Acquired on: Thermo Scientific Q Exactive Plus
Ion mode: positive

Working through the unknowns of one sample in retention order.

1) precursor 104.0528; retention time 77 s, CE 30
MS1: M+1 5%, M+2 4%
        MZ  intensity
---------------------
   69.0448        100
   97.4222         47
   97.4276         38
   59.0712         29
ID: Composition C4H10NS+; not identified further. Possibly formed in the source. Much of the strong signal is not assigned to this ion.

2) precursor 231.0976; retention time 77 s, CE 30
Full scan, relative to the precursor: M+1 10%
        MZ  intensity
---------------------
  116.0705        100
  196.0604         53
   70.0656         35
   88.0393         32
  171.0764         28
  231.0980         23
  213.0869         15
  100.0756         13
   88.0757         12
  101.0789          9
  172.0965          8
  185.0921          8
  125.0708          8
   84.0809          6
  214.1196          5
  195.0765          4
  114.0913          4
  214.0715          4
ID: Tentatively Aspartyl-proline, NC(CC(=O)O)C(=O)N1CCCC1C(=O)O or a related isomer (C9H14N2O5, [M+H]+). Likely class: Carboxylic acids and derivatives.
Peak formulas, by exact mass: 231.0980 C9H15N2O5+ precursor; 214.0715 C9H12NO5+ (loss of NH3); 213.0869 C9H13N2O4+ (loss of H2O); 196.0604 C9H10NO4+ (loss of H2O + NH3); 195.0765 C9H11N2O3+ (loss of 2 H2O); 185.0921 C8H13N2O3+ (loss of CH2O2); 172.0965 C8H14NO3+ (loss of CHNO2); 171.0764 C7H11N2O3+ (loss of C2H4O2); 125.0708 C6H9N2O+ (loss of C3H6O4); 116.0705 C5H10NO2+ (loss of C4H5NO3); 114.0913 C6H12NO+ (loss of C3H3NO4); 100.0756 C5H10NO+ (loss of C4H5NO4); 88.0757 C4H10NO+ (loss of C5H5NO4); 88.0393 C3H6NO2+ (loss of C6H9NO3); 84.0809 C5H10N+ (loss of C4H5NO5); 70.0656 C4H8N+ (loss of C5H7NO5)
Candidates for C9H14N2O5 [M+H]+, with the chance of each: Aspartyl-proline, NC(CC(=O)O)C(=O)N1CCCC1C(=O)O 66%; not listed 34%

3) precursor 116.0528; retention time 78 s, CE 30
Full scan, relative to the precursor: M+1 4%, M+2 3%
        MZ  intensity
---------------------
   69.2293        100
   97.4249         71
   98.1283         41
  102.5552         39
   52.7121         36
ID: Composition C5H10NS+; not identified further. Possibly formed in the source. Much of the strong signal is not assigned to this ion.

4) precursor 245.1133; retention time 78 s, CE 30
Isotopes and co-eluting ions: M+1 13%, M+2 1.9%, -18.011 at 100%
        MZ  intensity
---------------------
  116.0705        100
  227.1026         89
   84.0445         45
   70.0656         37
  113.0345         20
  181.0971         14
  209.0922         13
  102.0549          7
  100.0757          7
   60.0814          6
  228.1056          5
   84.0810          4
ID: Tentatively Glu-Pro, NC(CCC(=O)O)C(=O)N1CCCC1C(=O)O or a related isomer (C10H16N2O5, [M+H]+). Likely class: Carboxylic acids and derivatives.
Peak formulas, by exact mass: 227.1026 C10H15N2O4+ (loss of H2O); 209.0922 C10H13N2O3+ (loss of 2 H2O); 181.0971 C9H13N2O2+ (loss of CH2O2 + H2O); 116.0705 C5H10NO2+ (loss of C5H7NO3); 113.0345 C4H5N2O2+ (loss of C6H12O3); 102.0549 C4H8NO2+ (loss of C6H9NO3); 100.0757 C5H10NO+ (loss of C5H7NO4); 84.0810 C5H10N+ (loss of C5H7NO5); 84.0445 C4H6NO+ (loss of C6H11NO4); 70.0656 C4H8N+ (loss of C6H9NO5); 60.0814 C3H10N+ (loss of C7H7NO5)
Candidates for C10H16N2O5 [M+H]+, with the chance of each: Glu-Pro, NC(CCC(=O)O)C(=O)N1CCCC1C(=O)O 68%; not listed 32%

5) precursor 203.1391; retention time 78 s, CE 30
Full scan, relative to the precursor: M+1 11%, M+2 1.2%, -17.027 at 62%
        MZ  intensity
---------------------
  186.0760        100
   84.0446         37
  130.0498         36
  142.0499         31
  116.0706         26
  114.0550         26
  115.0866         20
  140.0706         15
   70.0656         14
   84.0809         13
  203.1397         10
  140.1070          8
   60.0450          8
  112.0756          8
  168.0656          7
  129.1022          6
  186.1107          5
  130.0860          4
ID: Composition C9H19N2O3+; not identified further. Likely class: Carboxylic acids and derivatives.
Peak formulas, by exact mass: 203.1397 C9H19N2O3+ precursor; 140.1070 C8H14NO+ (loss of CH5NO2); 140.0706 C7H10NO2+ (loss of C2H9NO); 130.0860 C6H12NO2+ (loss of C3H7NO); 130.0498 C5H8NO3+ (loss of C4H11N); 129.1022 C6H13N2O+ (loss of C3H6O2); 116.0706 C5H10NO2+ (loss of C4H9NO); 115.0866 C5H11N2O+ (loss of C4H8O2); 114.0550 C5H8NO2+ (loss of C4H11NO); 112.0756 C6H10NO+ (loss of C3H9NO2); 84.0809 C5H10N+ (loss of C4H9NO3); 84.0446 C4H6NO+ (loss of C5H13NO2); 70.0656 C4H8N+ (loss of C5H11NO3); 60.0450 C2H6NO+ (loss of C7H13NO2)

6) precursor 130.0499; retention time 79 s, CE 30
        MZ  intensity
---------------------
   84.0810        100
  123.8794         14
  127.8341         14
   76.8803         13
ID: Best ion formula, uncertain: C5H8NO3+. Much of the strong signal is not assigned to this ion. The spectrum may be mixed.

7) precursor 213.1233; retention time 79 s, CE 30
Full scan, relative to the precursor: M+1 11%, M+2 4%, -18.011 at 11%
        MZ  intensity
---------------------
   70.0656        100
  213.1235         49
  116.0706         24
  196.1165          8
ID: [M+H]+ of C10H16N2O3; probably Pro-Pro, O=C(O)C1CCCN1C(=O)C1CCCN1 or a near isomer. Likely class: Carboxylic acids and derivatives.
Peak formulas, by exact mass: 213.1235 C10H17N2O3+ precursor; 116.0706 C5H10NO2+ (loss of C5H7NO); 70.0656 C4H8N+ (loss of C6H9NO3)
Candidates for C10H16N2O3 [M+H]+, with the chance of each: Pro-Pro, O=C(O)C1CCCN1C(=O)C1CCCN1 73%; not listed 27%

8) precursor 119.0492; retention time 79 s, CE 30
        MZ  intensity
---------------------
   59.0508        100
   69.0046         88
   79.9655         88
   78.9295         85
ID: Best ion formula, uncertain: C8H7O+. Much of the strong signal is not assigned to this ion. The spectrum may be mixed.

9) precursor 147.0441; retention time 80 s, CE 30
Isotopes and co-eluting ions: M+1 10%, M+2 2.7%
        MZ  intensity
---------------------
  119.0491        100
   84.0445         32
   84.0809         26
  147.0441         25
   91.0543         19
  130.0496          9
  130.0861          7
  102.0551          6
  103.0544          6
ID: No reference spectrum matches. No confident formula. Mass differences fit CO to 119.0491. By mass alone: 103.0544 C8H7+, 91.0543 C7H7+, 84.0809 C5H10N+, 84.0445 C4H6NO+.

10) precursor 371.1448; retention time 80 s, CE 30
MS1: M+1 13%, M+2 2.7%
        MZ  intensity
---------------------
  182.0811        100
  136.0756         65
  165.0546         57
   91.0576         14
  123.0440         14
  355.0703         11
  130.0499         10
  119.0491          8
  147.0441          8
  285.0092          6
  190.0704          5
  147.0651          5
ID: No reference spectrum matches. Candidate ion formulas, none certain: C16H23N2O8+, score 0.44. By mass alone: 136.0756 C8H10NO+, 130.0499 C5H8NO3+, 123.0440 C7H7O2+.

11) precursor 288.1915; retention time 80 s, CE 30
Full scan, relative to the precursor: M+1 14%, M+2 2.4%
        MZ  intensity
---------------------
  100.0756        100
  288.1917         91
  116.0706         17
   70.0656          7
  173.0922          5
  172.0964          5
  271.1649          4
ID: [M+H]+ of C13H25N3O4, probably N1-acetyl,N8-succinylspermidine, CC(=O)NCCCNCCCCNC(=O)CCC(=O)O.
Peak formulas, by exact mass: 288.1917 C13H26N3O4+ precursor; 271.1649 C13H23N2O4+ (loss of NH3); 173.0922 C7H13N2O3+ (loss of C6H13NO); 172.0964 C8H14NO3+ from *CCCCNC(=O)CCC(=O)O; 116.0706 C5H10NO2+ (loss of C8H16N2O2); 100.0756 C5H10NO+ from *CCCNC(C)=O; 70.0656 C4H8N+
Candidates for C13H25N3O4 [M+H]+, with the chance of each: N1-acetyl,N8-succinylspermidine, CC(=O)NCCCNCCCCNC(=O)CCC(=O)O 72%; N1-succinyl,N8-acetylspermidine, CC(=O)NCCCCNCCCNC(=O)CCC(=O)O 6%; not listed 22%

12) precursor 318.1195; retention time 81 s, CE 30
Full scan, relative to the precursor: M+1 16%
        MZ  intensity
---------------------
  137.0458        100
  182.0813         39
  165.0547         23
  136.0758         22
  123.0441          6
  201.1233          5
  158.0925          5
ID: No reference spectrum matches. Candidate ion formulas, none certain: C14H16N5O4+, score 0.86; C14H24NO3S2+, score 0.14. Top candidate: [M+H]+ of C14H15N5O4. Under C14H16N5O4+: assigned ions: 182.0813 C9H12NO3+, 165.0547 C9H9O3+, 158.0925 C6H12N3O2+, 137.0458 C5H5N4O+, 136.0758 C8H10NO+, 123.0441 C7H7O2+.

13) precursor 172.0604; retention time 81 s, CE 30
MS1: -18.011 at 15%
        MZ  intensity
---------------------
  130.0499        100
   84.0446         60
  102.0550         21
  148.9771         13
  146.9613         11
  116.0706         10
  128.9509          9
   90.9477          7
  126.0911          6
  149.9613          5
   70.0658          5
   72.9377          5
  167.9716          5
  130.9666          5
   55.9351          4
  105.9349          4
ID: [M+H-H2O]+ of C7H11NO5; best candidate, uncertain: N-acetyl-dl-glutamic acid, CC(=O)NC(CCC(=O)O)C(=O)O. Likely class: Carboxylic acids and derivatives.
Peak formulas, by exact mass: 130.0499 C5H8NO3+ (loss of C2H2O); 116.0706 C5H10NO2+ (loss of C2O2); 102.0550 C4H8NO2+ (loss of C3H2O2); 84.0446 C4H6NO+ (loss of C3H4O3); 70.0658 C4H8N+ (loss of C3H2O4)
Candidates for C7H11NO5 [M+H-H2O]+, with the chance of each: N-acetyl-dl-glutamic acid, CC(=O)NC(CCC(=O)O)C(=O)O 63%; not listed 37%

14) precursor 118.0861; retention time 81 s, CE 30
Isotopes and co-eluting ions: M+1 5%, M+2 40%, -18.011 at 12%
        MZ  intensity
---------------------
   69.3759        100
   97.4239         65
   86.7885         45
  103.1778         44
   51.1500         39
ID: Best ion formula, uncertain: C5H12NO2+. Possibly formed in the source. Much of the strong signal is not assigned to this ion.

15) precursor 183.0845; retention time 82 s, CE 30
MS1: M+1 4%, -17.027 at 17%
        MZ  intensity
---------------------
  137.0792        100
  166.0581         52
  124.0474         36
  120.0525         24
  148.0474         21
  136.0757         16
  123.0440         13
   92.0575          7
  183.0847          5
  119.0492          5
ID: Composition C9H12NO3+; not identified further. The selected precursor is its M+1 isotope peak.

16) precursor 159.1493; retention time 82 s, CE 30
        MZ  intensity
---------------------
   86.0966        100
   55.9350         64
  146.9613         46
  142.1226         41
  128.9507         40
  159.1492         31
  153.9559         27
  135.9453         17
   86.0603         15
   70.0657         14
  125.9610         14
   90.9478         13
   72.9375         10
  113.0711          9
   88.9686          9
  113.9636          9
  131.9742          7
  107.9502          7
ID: [M+H]+ of C8H18N2O, probably C3:0 Cadaverine, CCC(=O)NCCCCCN. Much of the strong signal is not assigned to this ion. The spectrum may be mixed.

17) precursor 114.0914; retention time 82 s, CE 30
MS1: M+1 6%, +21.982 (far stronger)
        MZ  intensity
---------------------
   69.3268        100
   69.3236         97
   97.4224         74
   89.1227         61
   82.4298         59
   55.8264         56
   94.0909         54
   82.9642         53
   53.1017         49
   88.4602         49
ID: Best ion formula, uncertain: C6H12NO+. Much of the strong signal is not assigned to this ion.

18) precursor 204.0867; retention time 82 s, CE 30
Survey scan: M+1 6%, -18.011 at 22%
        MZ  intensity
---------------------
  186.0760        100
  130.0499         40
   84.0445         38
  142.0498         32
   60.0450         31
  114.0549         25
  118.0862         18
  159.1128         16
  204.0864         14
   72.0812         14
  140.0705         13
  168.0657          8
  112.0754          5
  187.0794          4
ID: Ion C8H14NO5+, likely [M+H]+ of C8H13NO5; structure open. Likely class: Carboxylic acids and derivatives.
Peak formulas, by exact mass: 204.0864 C8H14NO5+ precursor; 186.0760 C8H12NO4+ (loss of H2O); 168.0657 C8H10NO3+ (loss of 2 H2O); 142.0498 C6H8NO3+ (loss of C2H6O2); 140.0705 C7H10NO2+ (loss of CH2O2 + H2O); 130.0499 C5H8NO3+ (loss of C3H6O2); 118.0862 C5H12NO2+ (loss of C3H2O3); 114.0549 C5H8NO2+ (loss of C3H6O3); 112.0754 C6H10NO+ (loss of C2H4O4); 84.0445 C4H6NO+ (loss of C4H8O4); 72.0812 C4H10N+ (loss of C4H4O5); 60.0450 C2H6NO+ (loss of C6H8O4)

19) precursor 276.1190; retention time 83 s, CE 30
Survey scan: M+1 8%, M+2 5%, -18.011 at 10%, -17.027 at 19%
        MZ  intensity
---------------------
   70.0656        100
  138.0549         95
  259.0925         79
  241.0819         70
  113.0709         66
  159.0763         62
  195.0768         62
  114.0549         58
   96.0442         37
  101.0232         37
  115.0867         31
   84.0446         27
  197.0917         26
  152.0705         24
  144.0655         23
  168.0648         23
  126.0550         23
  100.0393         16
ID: [M+H]+ of C10H17N3O6, probably N(2)-succinyl-citrulline, NC(=O)NCCCC(NC(=O)CCC(=O)O)C(=O)O. Likely class: Carboxylic acids and derivatives.
Peak formulas, by exact mass: 259.0925 C10H15N2O6+ (loss of NH3); 241.0819 C10H13N2O5+ (loss of H2O + NH3); 197.0917 C9H13N2O3+ (loss of CH5NO3); 195.0768 C9H11N2O3+ (loss of CH7NO3); 168.0648 C8H10NO3+ (loss of C2H8N2O3); 159.0763 C6H11N2O3+ from *C(CCCNC(N)=O)C(=O)O; 152.0705 C8H10NO2+ (loss of C2H8N2O4); 144.0655 C6H10NO3+ (loss of C4H8N2O3); 138.0549 C7H8NO2+ (loss of C3H10N2O4); 126.0550 C6H8NO2+ (loss of C4H10N2O4); 115.0867 C5H11N2O+ (loss of C5H7NO5); 114.0549 C5H8NO2+ (loss of C5H10N2O4); 113.0709 C5H9N2O+ (loss of C5H9NO5); 101.0232 C4H5O3+ from *C(=O)CCC(=O)O; 100.0393 C4H6NO2+ (loss of C6H12N2O4); 96.0442 C5H6NO+ (loss of C5H12N2O5); 84.0446 C4H6NO+ (loss of C6H12N2O5); 70.0656 C4H8N+
Candidates for C10H17N3O6 [M+H]+, with the chance of each: N(2)-succinyl-citrulline, NC(=O)NCCCC(NC(=O)CCC(=O)O)C(=O)O 82%; not listed 18%

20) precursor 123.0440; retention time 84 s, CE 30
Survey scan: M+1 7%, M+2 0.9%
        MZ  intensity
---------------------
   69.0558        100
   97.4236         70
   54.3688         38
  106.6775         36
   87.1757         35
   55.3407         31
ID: Composition C7H7O2+; not identified further. Possibly formed in the source. Much of the strong signal is not assigned to this ion.

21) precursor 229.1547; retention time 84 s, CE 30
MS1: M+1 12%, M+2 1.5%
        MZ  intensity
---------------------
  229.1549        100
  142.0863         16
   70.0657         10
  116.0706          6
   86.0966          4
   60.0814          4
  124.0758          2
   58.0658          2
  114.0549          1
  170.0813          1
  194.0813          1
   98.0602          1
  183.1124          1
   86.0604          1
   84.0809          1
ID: [M]+ of C11H21N2O3; best candidate, uncertain: Tmap, CC(C(=O)N1CCCC1C(=O)[O-])[N+](C)(C)C. Likely class: Carboxylic acids and derivatives.
Peak formulas, by exact mass: 229.1549 C11H21N2O3+ precursor; 183.1124 C9H15N2O2+ (loss of C2H6O); 170.0813 C8H12NO3+ (loss of C3H9N); 142.0863 C7H12NO2+ (loss of C4H9NO); 124.0758 C7H10NO+ (loss of C4H11NO2); 116.0706 C5H10NO2+ (loss of C6H11NO); 114.0549 C5H8NO2+ (loss of C6H13NO); 98.0602 C5H8NO+ (loss of C6H13NO2); 86.0966 C5H12N+ (loss of C6H9NO3); 86.0604 C4H8NO+ (loss of C7H13NO2); 84.0809 C5H10N+ (loss of C6H11NO3); 70.0657 C4H8N+ (loss of C7H13NO3); 60.0814 C3H10N+ (loss of C8H11NO3); 58.0658 C3H8N+ (loss of C8H13NO3)
Candidates for C11H20N2O3 [M]+, with the chance of each: Tmap, CC(C(=O)N1CCCC1C(=O)[O-])[N+](C)(C)C 68%; not listed 32%

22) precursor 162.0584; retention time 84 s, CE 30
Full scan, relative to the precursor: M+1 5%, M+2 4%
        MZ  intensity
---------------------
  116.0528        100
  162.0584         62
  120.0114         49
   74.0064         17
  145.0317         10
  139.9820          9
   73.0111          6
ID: [M+H]+ of C6H11NO2S; best candidate, uncertain: S-allyl-L-cysteine, C=CCSCC(N)C(=O)O. Likely class: Carboxylic acids and derivatives.
Peak formulas, by exact mass: 162.0584 C6H12NO2S+ precursor; 145.0317 C6H9O2S+ (loss of NH3); 120.0114 C3H6NO2S+ (loss of C3H6); 116.0528 C5H10NS+ (loss of CH2O2); 74.0064 C2H4NS+ (loss of C4H8O2); 73.0111 C3H5S+ (loss of C3H7NO2)
Candidates for C6H11NO2S [M+H]+, with the chance of each: S-allyl-L-cysteine, C=CCSCC(N)C(=O)O 58%; 6-methylthiomorpholine-3-carboxylic acid, CC1CNC(C(=O)O)CS1 5%; 5-methylthiomorpholine-3-carboxylic acid, CC1CSCC(C(=O)O)N1 3%; not listed 34%

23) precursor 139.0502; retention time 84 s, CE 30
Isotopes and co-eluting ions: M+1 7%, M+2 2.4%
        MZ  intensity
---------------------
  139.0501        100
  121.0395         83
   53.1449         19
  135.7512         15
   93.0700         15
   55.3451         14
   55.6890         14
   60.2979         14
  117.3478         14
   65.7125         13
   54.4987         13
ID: Ion C6H7N2O2+, likely [M+H]+ of C6H6N2O2; structure open.

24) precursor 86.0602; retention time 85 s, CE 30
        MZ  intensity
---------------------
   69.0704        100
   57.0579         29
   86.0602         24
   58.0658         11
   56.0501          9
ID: Composition C4H8NO+; not identified further. A better scan would help confirm this. The spectrum may be mixed.

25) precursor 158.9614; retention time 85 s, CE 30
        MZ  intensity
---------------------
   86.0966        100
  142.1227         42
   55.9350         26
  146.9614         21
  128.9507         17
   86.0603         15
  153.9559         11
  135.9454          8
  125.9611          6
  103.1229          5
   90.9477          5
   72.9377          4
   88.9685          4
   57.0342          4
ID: Likely inorganic or metal-containing ion. A better scan would help confirm this. The spectrum may be mixed.
